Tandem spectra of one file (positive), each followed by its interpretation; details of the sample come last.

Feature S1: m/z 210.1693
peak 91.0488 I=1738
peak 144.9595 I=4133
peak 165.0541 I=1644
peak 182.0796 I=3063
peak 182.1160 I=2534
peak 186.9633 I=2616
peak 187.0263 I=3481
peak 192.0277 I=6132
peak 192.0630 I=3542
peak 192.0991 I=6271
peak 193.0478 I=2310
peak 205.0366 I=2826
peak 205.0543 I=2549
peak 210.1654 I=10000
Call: Tentative composition C9H24NO4+. Another ion of the same compound would help confirm this. Retention time: 1.8 min.

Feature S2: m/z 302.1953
peak 62.0603 I=110
peak 102.0908 I=4954 C5H12NO+
peak 123.1163 I=1510 C9H15+ loss of C6H13NO5
peak 128.1066 I=189
peak 184.1691 I=241 C11H22NO+ loss of C4H6O4
peak 241.1425 I=144
peak 302.1950 I=10000 C15H28NO5+ precursor
Call: Tentatively CC1(C)CC(OC(=O)CCC(=O)O)CC(C)(C)N1CCO (C15H27NO5, [M+H]+). Retention time: 1.9 min.
Structure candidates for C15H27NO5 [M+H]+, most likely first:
  CC1(C)CC(OC(=O)CCC(=O)O)CC(C)(C)N1CCO: 65%
  CC1(C)CC(O)CC(C)(C)N1CCOC(=O)CCC(=O)O: 5%
  CCON1C(C)(C)CC(OC(=O)CCC(=O)O)CC1(C)C: 4%
  CC(O)N1C(C)(C)CC(OC(=O)CCC(=O)O)CC1(C)C: 3%
  not listed: 23%

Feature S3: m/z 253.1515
peak 87.0435 I=592 C4H7O2+ loss of C7H15N2NaO
peak 89.0592 I=1240
peak 103.0384 I=2125 C4H7O3+ loss of C7H15N2Na
peak 107.0695 I=294 C4H11O3+ loss of C7H11N2Na
peak 121.0852 I=764 C5H13O3+ loss of C6H9N2Na
peak 126.0904 I=237 C7H12NO+ loss of C4H10NNaO2
peak 131.0696 I=857 C6H11O3+ loss of C5H11N2Na
peak 133.0856 I=1234
peak 166.0850 I=343 C9H12NO2+ loss of C2H10NNaO
peak 207.0999 I=257
peak 207.1212 I=347
peak 217.0122 I=272
peak 235.1322 I=273
peak 253.1518 I=10000 C11H22N2NaO3+ precursor
Call: C11H22N2NaO3+; most likely C11H22N2O3 as [M+Na]+. No structure assigned. Another ion of the same compound would help confirm this. Retention time: 2.1 min.

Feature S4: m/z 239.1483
peak 89.0591 I=10000 C4H9O2+ loss of C6H14O4
peak 107.0696 I=860 C4H11O3+ loss of C6H12O3
peak 133.0853 I=7209 C6H13O3+ loss of C4H10O3
peak 151.0955 I=756 C6H15O4+ loss of C4H8O2
peak 161.0949 I=428
peak 175.0756 I=312
peak 177.0885 I=643
peak 177.1115 I=640 C8H17O4+ loss of C2H6O2
peak 179.0687 I=476
peak 179.1055 I=394
peak 193.0843 I=721
peak 193.1209 I=309
peak 221.0768 I=1228
peak 221.1166 I=498
Call: Tentatively pentaethylene glycol, OCCOCCOCCOCCOCCO (C10H22O6, [M+H]+). Class: Organooxygen compounds. Retention time: 2.3 min.
Structure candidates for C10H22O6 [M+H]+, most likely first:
  pentaethylene glycol, OCCOCCOCCOCCOCCO: 59%
  not listed: 41%

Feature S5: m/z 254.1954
peak 58.0004 I=761
peak 89.0596 I=1346 C4H9O2+ loss of C7H19NO3
peak 103.0748 I=3906 C5H11O2+ loss of C6H17NO3
peak 133.0856 I=2733 C6H13O3+ loss of C5H15NO2
peak 147.1014 I=1553
peak 154.0837 I=2113
peak 154.1222 I=1377 C9H16NO+ loss of C2H12O4
peak 187.0936 I=935
peak 208.0960 I=2214
peak 209.1373 I=10000 C9H21O5+ loss of C2H7N
peak 218.0814 I=800
peak 236.0915 I=1737
peak 242.2898 I=751
peak 249.1989 I=768
Call: C11H28NO5+; most likely C11H24O5 as [M+NH4]+. No structure assigned. Class: Organooxygen compounds. A better scan would help confirm this. Retention time: 2.4 min.
Structure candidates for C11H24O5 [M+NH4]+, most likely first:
  1-[2-[2-(2-ethoxyethoxy)ethoxy]ethoxy]-2-methoxyethane, CCOCCOCCOCCOCCOC: 15%
  not listed: 85%

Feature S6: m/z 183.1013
peak 99.0434 I=2294 C5H7O2+ loss of C5H8O
peak 105.0328 I=1157 C7H5O+ loss of C3H10O2
peak 123.0436 I=747 C7H7O2+ loss of C3H8O
peak 123.0798 I=2214 C8H11O+ loss of C2H4O2
peak 125.0594 I=701 C7H9O2+ loss of C3H6O
peak 127.0747 I=627 C7H11O2+ loss of C3H4O
peak 137.0596 I=642 C8H9O2+ loss of C2H6O
peak 137.0957 I=1704 C9H13O+ loss of CH2O2
peak 141.0904 I=879 C8H13O2+ loss of C2H2O
peak 155.1063 I=1698 C9H15O2+ loss of CO
peak 161.0639 I=5292
peak 165.0903 I=2879 C10H13O2+ loss of H2O
peak 165.1460 I=2959
peak 183.1017 I=10000 C10H15O3+ precursor
Call: C10H15O3+; most likely C10H14O3 as [M+H]+. No structure assigned. Retention time: 2.9 min.

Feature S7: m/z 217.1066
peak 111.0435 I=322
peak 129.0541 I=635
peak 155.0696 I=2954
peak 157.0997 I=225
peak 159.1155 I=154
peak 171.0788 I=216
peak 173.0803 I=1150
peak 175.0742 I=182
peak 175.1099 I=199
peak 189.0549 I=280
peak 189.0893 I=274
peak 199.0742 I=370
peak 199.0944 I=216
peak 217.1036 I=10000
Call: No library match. Formula candidates: C10H17O5+ (37% of fragment height). The first would be C10H16O5 as [M+H]+. Assuming C10H17O5+: assigned ions: 173.0803 C8H13O4+, 155.0696 C8H11O3+, 129.0541 C6H9O3+, 111.0435 C6H7O2+. Retention time: 3.1 min.

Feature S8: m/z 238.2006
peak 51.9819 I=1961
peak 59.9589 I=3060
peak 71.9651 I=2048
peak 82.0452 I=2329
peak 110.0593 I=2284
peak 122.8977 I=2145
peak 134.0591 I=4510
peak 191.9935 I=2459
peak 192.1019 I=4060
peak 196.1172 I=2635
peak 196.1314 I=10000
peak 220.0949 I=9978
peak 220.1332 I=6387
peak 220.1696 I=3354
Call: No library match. No formula scored well. Retention time: 3.1 min.

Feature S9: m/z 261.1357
peak 81.0693 I=224
peak 98.0958 I=858 C6H12N+ loss of C6H10ClNO2
peak 114.0908 I=929 C6H12NO+ loss of C6H10ClNO
peak 115.0941 I=876
peak 134.0725 I=7891 C6H13ClN+ loss of C6H9NO2
peak 155.0695 I=160
peak 207.1483 I=540 C12H19N2O+ loss of H3ClO
peak 225.1588 I=2311 C12H21N2O2+ loss of HCl
peak 243.1246 I=4500 C12H20ClN2O+ loss of H2O
peak 261.1350 I=10000 C12H22ClN2O2+ precursor
Call: Tentative composition C12H22ClN2O2+. Retention time: 3.2 min.

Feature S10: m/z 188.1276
peak 97.1014 I=917 C7H13+ loss of C2H5NO3
peak 107.0853 I=834 C8H11+ loss of CH7NO3
peak 116.1172 I=785
peak 125.0959 I=1104 C8H13O+ loss of CH5NO2
peak 126.8714 I=744
peak 140.0615 I=1561
peak 142.1224 I=1703 C8H16NO+ loss of CH2O2
peak 153.0910 I=1701 C9H13O2+ loss of H2O + NH3
peak 160.0751 I=1461
peak 168.0566 I=6799
peak 170.1170 I=10000 C9H16NO2+ loss of H2O
peak 170.1534 I=4569
peak 184.1674 I=782
peak 188.1262 I=5406 C9H18NO3+ precursor
Call: C9H18NO3+; most likely C9H17NO3 as [M+H]+. No structure assigned. A better scan would help confirm this. Retention time: 3.5 min.
Structure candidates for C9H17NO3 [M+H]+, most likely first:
  8-amino-7-oxononanoic acid, CC(N)C(=O)CCCCCC(=O)O: 15%
  not listed: 85%

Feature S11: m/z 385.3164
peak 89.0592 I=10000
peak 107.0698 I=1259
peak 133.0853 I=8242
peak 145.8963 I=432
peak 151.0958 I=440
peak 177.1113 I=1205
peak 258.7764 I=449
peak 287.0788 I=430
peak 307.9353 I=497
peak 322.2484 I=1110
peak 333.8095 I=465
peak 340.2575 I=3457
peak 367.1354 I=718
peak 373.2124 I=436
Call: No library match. No formula scored well. Neutral losses: C2H7N to 340.2575. By mass alone: 133.0853 C6H13O3+, 107.0698 C4H11O3+, 89.0592 C4H9O2+. Retention time: 3.6 min.

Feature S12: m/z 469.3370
peak 100.1116 I=648 C6H14N+
peak 209.1642 I=614 C12H21N2O+
peak 210.1674 I=96
peak 226.1431 I=1298 C12H20NO3+
peak 227.1462 I=178
peak 227.1747 I=691 C12H23N2O2+
peak 228.1780 I=110
peak 243.1696 I=731 C12H23N2O3+
peak 244.1732 I=112
peak 353.2058 I=753 C18H29N2O5+ loss of C6H16N2
peak 354.2093 I=168
peak 451.3264 I=475 C24H43N4O4+ loss of H2O
peak 452.3296 I=269
peak 469.3367 I=10000 C24H45N4O5+ precursor
Call: C24H45N4O5+; most likely C24H44N4O5 as [M+H]+. No structure assigned. Retention time: 3.8 min.
Structure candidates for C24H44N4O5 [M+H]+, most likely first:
  O=C1CCCCC(=O)NCCCCCCNC(=O)CC(O)CCC(=O)NCCCCCCN1 (in silico): 9%
  O=C1CCCCC(=O)NCCCCCCNC(=O)C(O)CCCC(=O)NCCCCCCN1 (in silico): 3%
  O=C1CCCCC(=O)NCCCCC(O)CNC(=O)CCCCC(=O)NCCCCCCN1 (in silico): 3%
  not listed: 85%

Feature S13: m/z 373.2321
peak 100.1116 I=364
peak 114.0909 I=219
peak 128.0702 I=316
peak 182.1534 I=351
peak 210.1483 I=10000 C12H20NO2+ loss of C6H13NO4
peak 211.1515 I=1099
peak 227.1749 I=640 C12H23N2O2+ loss of C6H10O4
peak 228.1587 I=3733 C12H22NO3+ loss of C6H11NO3
peak 229.1621 I=415
peak 245.1853 I=630 C12H25N2O3+ loss of C6H8O3
peak 337.2112 I=2063 C18H29N2O4+ loss of 2 H2O
peak 338.2141 I=398
peak 355.2216 I=954 C18H31N2O5+ loss of H2O
Call: Tentatively O=C(O)CCCCC(=O)NCCCCCCNC(=O)CCCCC(=O)O (C18H32N2O6, [M+H]+). Retention time: 3.9 min.
Structure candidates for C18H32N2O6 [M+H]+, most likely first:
  O=C(O)CCCCC(=O)NCCCCCCNC(=O)CCCCC(=O)O: 68%
  CC1(C)OC(=O)N(CCCCCCN2C(=O)OC(C)(C)C2(C)O)C1(C)O: 4%
  not listed: 28%

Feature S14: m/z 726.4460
peak 87.0436 I=1282 C4H7O2+
peak 89.0592 I=8047 C4H9O2+
peak 99.0435 I=269
peak 101.0591 I=1000 C5H9O2+
peak 107.0698 I=586 C4H11O3+
peak 131.0697 I=645 C6H11O3+
peak 133.0854 I=10000 C6H13O3+
peak 145.0856 I=862 C7H13O3+
peak 175.0954 I=300
peak 177.1116 I=2242 C8H17O4+
peak 189.1110 I=234
peak 221.1377 I=246
Call: C31H68NO17+; most likely C31H64O17 as [M+NH4]+. No structure assigned. Class: Glycerolipids. Retention time: 4.2 min.
Structure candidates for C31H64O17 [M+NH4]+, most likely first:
  OCCOCCOCCOCCOCCOCCOCCOCC(O)COCCOCCOCCOCCOCCOCCOCCO (in silico): 7%
  OCCOCCOCCOCCOCCOCCOCCOCCOCC(O)COCCOCCOCCOCCOCCOCCO (in silico): 3%
  not listed: 90%

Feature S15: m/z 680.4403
peak 87.0436 I=1461 C4H7O2+
peak 89.0592 I=9946 C4H9O2+
peak 90.0623 I=388
peak 107.0698 I=841 C4H11O3+
peak 131.0698 I=599 C6H11O3+
peak 133.0854 I=10000 C6H13O3+
peak 134.0887 I=600
peak 151.0958 I=299
peak 175.0951 I=322
peak 177.1116 I=2025 C8H17O4+
peak 221.1384 I=208
Call: C30H66NO15+; most likely C30H62O15 as [M+NH4]+. No structure assigned. Class: Organooxygen compounds. Retention time: 4.3 min.
Structure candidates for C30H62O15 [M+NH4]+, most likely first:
  CCOCCOCCOCCOCCOCCOCCOCCOCCOCCOCCOCCOCCOCCOCCO: 43%
  OCCOCCOCCOCCOCCOCCOCCCCOCCOCCOCCOCCOCCOCCOCCO: 17%
  not listed: 40%

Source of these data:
Source given for the study: environmental samples
MS platform: LTQ Orbitrap Elite
Material: sea spray aerosol on filter
Title: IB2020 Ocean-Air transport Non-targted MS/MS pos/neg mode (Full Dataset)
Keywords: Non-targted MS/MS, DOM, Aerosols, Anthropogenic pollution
